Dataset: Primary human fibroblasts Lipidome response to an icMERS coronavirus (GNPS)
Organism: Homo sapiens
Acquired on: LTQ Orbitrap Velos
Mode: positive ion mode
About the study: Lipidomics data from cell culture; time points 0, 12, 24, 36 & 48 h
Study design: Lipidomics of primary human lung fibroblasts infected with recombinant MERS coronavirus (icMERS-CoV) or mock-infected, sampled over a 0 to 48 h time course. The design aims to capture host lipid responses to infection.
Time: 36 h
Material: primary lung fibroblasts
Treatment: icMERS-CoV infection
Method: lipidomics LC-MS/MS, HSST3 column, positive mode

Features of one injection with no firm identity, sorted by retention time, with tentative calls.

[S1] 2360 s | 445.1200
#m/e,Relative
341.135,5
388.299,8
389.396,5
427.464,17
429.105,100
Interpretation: Likely siloxane background ion. This scan alone may not settle the call. Estimated probability 0.93.

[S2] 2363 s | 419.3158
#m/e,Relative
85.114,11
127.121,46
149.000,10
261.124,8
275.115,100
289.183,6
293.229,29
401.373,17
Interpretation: Ion formula probably C26H43O4+. This scan alone may not settle the call. Much of the strong signal is not assigned to this ion.

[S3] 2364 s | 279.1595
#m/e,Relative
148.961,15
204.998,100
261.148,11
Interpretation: Composition C16H23O4+; not identified further. This scan alone may not settle the call. Much of the strong signal is not assigned to this ion.
